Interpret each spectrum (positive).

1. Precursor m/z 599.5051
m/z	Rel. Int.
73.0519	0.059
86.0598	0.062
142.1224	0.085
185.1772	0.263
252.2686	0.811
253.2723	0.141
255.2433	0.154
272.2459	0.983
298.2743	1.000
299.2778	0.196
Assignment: Low-mass fragments fit 142.1224 C8H16NO+, 86.0598 C4H8NO+. Formula: undetermined. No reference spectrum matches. Elutes at 665 s.

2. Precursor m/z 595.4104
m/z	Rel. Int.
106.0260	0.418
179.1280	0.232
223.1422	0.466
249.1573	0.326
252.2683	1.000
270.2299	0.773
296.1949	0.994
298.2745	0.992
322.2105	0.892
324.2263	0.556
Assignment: Formula: undetermined. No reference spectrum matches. Elutes at 660 s.

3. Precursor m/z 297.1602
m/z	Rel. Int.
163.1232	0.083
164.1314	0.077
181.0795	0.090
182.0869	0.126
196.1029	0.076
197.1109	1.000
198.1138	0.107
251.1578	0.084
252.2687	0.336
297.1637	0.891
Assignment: Best ion formula, uncertain: C15H25N2O2S+. Elutes at 674 s.
Peaks:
- m/z 297.1637 C15H25N2O2S+ precursor
- m/z 251.1578 C14H23N2S+ loss of CH2O2
- m/z 197.1109 C10H17N2S+
- m/z 182.0869 C9H14N2S+•
- m/z 181.0795 C9H13N2S+
- m/z 163.1232 C10H15N2+

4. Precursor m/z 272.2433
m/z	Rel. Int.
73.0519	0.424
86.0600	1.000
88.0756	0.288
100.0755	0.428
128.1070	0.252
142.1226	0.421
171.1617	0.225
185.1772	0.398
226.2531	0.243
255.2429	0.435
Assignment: Formula: undetermined. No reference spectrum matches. Elutes at 664 s.

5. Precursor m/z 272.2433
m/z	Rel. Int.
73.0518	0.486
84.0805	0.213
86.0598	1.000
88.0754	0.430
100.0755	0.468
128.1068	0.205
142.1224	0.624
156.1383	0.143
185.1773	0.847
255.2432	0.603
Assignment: Formula: undetermined. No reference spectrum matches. Elutes at 677 s.

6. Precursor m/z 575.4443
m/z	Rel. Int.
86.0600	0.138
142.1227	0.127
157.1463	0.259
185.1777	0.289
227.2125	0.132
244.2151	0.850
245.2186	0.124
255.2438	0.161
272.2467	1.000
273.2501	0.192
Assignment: Low-mass fragments fit 142.1227 C8H16NO+, 86.0600 C4H8NO+. Formula: undetermined. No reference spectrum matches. Elutes at 672 s.

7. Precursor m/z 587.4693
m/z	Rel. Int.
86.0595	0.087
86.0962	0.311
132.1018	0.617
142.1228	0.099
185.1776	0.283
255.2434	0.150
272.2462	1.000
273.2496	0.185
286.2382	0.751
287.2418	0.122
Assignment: Low-mass fragments fit 142.1228 C8H16NO+, 132.1018 C6H14NO2+, 86.0962 C5H12N+, 86.0595 C4H8NO+. Possible markers: 86.0962 (leucine or isoleucine immonium). Formula: undetermined. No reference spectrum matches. Elutes at 671 s.

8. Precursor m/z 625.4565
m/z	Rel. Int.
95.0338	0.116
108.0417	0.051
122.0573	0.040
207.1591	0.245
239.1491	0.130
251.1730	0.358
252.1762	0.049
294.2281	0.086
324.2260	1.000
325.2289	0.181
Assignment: Best ion formula, uncertain: C30H62N6NaO6+. Elutes at 667 s.
Peaks:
- m/z 251.1730 C12H24N2NaO2+
- m/z 122.0573 C5H9NNaO+
- m/z 108.0417 C4H7NNaO+
- m/z 95.0338 C2H7O4+

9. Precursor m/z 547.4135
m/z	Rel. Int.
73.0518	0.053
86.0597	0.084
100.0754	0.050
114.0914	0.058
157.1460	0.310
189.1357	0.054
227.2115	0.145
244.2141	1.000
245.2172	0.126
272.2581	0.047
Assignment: Best ion formula, uncertain: C26H55N6O6+. Elutes at 653 s.
Ranked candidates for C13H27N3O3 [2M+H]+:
- Fragin, CCCCCCCC(=O)NCC(C(C)C)[N+]([O-])=NO 30%
- none of these 70%
Peaks:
- m/z 272.2581 C16H34NO2+
- m/z 227.2115 C13H27N2O+
- m/z 114.0914 C6H12NO+
- m/z 100.0754 C5H10NO+
- m/z 86.0597 C4H8NO+

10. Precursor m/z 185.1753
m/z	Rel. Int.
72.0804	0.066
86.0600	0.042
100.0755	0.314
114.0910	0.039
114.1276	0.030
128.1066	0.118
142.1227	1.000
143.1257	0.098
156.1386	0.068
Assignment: Low-mass fragments fit 128.1066 C7H14NO+, 72.0804 C4H10N+. Formula: undetermined. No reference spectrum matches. Elutes at 670 s.

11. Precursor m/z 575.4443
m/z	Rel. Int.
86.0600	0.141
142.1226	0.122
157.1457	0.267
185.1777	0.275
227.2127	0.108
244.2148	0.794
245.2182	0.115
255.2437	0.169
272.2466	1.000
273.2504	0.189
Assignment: Low-mass fragments fit 142.1226 C8H16NO+, 86.0600 C4H8NO+. Formula: undetermined. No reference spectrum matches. Elutes at 671 s.

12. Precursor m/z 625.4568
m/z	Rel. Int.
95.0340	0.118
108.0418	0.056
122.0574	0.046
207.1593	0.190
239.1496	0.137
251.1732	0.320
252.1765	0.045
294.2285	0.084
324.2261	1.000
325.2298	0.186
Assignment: Best ion formula, uncertain: C30H62N6NaO6+. Elutes at 664 s.
Peaks:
- m/z 294.2285 C15H28N5O+
- m/z 239.1496 C11H19N4O2+
- m/z 122.0574 C5H9NNaO+
- m/z 108.0418 C4H7NNaO+

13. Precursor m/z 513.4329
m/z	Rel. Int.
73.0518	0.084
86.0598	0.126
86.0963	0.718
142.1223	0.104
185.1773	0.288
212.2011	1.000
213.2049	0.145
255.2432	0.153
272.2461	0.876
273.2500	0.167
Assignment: Best ion formula, uncertain: C28H57N4O4+. Elutes at 676 s.
Peaks:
- m/z 255.2432 C15H31N2O+
- m/z 212.2011 C13H26NO+
- m/z 142.1223 C8H16NO+
- m/z 86.0963 C5H12N+
- m/z 86.0598 C4H8NO+

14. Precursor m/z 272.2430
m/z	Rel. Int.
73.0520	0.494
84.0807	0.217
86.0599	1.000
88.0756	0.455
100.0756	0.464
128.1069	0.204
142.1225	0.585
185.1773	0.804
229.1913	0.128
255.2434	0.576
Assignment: Formula: undetermined. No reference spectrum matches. Elutes at 678 s.

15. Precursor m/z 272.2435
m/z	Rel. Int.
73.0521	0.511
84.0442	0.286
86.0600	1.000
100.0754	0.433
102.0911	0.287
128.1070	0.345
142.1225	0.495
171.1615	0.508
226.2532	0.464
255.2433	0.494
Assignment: Formula: undetermined. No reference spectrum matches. Elutes at 662 s.

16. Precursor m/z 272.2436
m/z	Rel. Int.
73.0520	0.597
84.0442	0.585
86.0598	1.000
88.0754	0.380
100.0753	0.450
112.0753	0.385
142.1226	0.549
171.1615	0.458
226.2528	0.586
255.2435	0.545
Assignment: Formula: undetermined. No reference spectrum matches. Elutes at 661 s.

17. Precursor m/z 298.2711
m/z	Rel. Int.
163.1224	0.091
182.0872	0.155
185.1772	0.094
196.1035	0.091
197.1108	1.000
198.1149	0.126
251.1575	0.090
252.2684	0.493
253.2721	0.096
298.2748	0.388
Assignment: C18H36NO2+; most likely C18H35NO2 as [M+H]+. No structure assigned. Elutes at 674 s.

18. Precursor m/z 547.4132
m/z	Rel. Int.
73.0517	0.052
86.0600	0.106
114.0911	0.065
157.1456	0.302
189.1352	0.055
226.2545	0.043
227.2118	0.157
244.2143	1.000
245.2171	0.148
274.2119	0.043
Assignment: Best ion formula, uncertain: C26H55N6O6+. Elutes at 656 s.
Ranked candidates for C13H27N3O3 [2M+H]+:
- Fragin, CCCCCCCC(=O)NCC(C(C)C)[N+]([O-])=NO 30%
- none of these 70%
Peaks:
- m/z 274.2119 C13H28N3O3+
- m/z 227.2118 C13H27N2O+
- m/z 114.0911 C6H12NO+
- m/z 86.0600 C4H8NO+

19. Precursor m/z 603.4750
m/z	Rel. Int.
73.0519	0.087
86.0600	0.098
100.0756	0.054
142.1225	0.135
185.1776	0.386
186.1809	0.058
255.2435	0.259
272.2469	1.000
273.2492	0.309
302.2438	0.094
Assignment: Best ion formula, uncertain: C30H63N6O6+. Elutes at 666 s.

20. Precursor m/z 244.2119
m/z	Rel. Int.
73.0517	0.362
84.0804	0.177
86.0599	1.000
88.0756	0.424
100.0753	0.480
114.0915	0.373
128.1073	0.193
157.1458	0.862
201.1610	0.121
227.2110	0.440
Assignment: Formula: undetermined. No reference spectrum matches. Elutes at 677 s.

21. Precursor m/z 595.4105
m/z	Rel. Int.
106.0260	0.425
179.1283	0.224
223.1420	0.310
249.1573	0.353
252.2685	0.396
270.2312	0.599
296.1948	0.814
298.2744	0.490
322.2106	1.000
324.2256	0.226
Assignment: Formula: undetermined. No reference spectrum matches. Elutes at 659 s.

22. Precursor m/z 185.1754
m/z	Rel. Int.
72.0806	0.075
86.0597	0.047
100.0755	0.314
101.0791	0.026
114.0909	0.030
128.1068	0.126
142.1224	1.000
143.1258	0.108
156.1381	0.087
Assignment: Low-mass fragments fit 156.1381 C9H18NO+, 142.1224 C8H16NO+, 128.1068 C7H14NO+, 72.0806 C4H10N+. Formula: undetermined. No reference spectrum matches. Elutes at 668 s.

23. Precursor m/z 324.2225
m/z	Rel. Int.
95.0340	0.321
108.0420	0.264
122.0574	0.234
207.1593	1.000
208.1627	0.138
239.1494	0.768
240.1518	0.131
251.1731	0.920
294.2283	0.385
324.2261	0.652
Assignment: C15H31N3NaO3+; most likely C15H31N3O3 as [M+Na]+. No structure assigned. This ion alone may not settle the call. Elutes at 665 s.
Peaks:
- m/z 324.2261 C15H31N3NaO3+ precursor
- m/z 251.1731 C12H24N2NaO2+ loss of C3H7NO
- m/z 122.0574 C5H9NNaO+
- m/z 108.0420 C4H7NNaO+

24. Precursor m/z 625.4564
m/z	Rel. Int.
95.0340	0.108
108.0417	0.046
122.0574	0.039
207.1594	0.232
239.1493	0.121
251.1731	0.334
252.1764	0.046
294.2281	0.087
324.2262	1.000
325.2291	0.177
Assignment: Best ion formula, uncertain: C30H62N6NaO6+. Elutes at 669 s.
Peaks:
- m/z 251.1731 C12H24N2NaO2+
- m/z 108.0417 C4H7NNaO+
- m/z 95.0340 C2H7O4+

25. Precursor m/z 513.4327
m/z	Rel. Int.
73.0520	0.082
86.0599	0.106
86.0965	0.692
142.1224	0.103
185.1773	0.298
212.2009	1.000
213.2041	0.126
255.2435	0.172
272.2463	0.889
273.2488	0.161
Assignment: Best ion formula, uncertain: C28H57N4O4+. Elutes at 678 s.
Peaks:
- m/z 255.2435 C15H31N2O+
- m/z 212.2009 C13H26NO+
- m/z 142.1224 C8H16NO+
- m/z 86.0965 C5H12N+
- m/z 86.0599 C4H8NO+

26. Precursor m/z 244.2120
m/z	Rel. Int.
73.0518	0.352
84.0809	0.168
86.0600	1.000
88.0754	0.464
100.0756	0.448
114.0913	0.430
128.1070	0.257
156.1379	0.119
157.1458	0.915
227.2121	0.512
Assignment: Formula: undetermined. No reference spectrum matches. Elutes at 664 s.

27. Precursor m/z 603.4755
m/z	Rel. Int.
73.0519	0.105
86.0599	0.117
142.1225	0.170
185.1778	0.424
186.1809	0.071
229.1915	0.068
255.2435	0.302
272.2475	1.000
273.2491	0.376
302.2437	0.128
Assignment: Best ion formula, uncertain: C30H63N6O6+. Elutes at 669 s.

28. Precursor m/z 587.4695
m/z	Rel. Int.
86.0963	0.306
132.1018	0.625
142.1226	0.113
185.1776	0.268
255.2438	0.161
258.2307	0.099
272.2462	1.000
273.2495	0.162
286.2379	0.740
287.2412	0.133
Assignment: Low-mass fragments fit 142.1226 C8H16NO+, 132.1018 C6H14NO2+, 86.0963 C5H12N+. Possible markers: 86.0963 (leucine or isoleucine immonium). Formula: undetermined. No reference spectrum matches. Elutes at 672 s.

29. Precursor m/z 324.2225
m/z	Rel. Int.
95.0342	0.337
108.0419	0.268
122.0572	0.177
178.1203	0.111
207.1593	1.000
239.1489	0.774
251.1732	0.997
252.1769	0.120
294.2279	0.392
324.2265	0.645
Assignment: C15H31N3NaO3+; most likely C15H31N3O3 as [M+Na]+. No structure assigned. This ion alone may not settle the call. Elutes at 667 s.
Peaks:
- m/z 324.2265 C15H31N3NaO3+ precursor
- m/z 251.1732 C12H24N2NaO2+ loss of C3H7NO
- m/z 178.1203 C9H17NNaO+
- m/z 122.0572 C5H9NNaO+
- m/z 108.0419 C4H7NNaO+

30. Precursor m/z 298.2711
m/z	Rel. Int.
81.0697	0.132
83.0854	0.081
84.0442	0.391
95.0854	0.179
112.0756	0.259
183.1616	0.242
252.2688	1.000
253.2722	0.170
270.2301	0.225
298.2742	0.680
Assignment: Best ion formula, uncertain: C18H36NO2+. The call may need more than this one scan. Elutes at 658 s.
Peaks:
- m/z 298.2742 C18H36NO2+ precursor
- m/z 252.2688 C17H34N+ loss of CH2O2
- m/z 112.0756 C6H10NO+
- m/z 95.0854 C7H11+
- m/z 84.0442 C4H6NO+
- m/z 83.0854 C6H11+
- m/z 81.0697 C6H9+

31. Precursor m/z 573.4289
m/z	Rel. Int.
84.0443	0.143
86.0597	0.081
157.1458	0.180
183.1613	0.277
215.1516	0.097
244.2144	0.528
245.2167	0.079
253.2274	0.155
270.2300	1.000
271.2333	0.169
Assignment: Low-mass fragments fit 86.0597 C4H8NO+, 84.0443 C4H6NO+. Formula: undetermined. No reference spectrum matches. Elutes at 653 s.

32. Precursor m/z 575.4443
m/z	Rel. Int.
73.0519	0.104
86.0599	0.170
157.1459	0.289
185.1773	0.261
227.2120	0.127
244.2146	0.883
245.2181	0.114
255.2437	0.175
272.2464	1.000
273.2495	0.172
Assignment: Low-mass fragments fit 86.0599 C4H8NO+. Formula: undetermined. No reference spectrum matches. Elutes at 673 s.

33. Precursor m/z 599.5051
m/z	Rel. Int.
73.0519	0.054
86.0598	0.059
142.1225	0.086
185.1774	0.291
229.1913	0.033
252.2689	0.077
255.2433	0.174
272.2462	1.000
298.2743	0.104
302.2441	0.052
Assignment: Low-mass fragments fit 142.1225 C8H16NO+, 86.0598 C4H8NO+. Formula: undetermined. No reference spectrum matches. Elutes at 669 s.

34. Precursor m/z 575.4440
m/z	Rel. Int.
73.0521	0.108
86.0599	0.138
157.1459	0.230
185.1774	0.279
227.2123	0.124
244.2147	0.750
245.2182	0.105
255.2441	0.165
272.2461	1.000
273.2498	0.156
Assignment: Low-mass fragments fit 86.0599 C4H8NO+. Formula: undetermined. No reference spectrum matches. Elutes at 678 s.

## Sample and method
Sample origin: Burkholderia
Instrument: impact
Run details: time: 48 h; genotype: wild type; strain: Burkholderia cenocepacia K56-2; extract: ethyl acetate; medium: LB
Project: Burkholderia trimethoprim LB
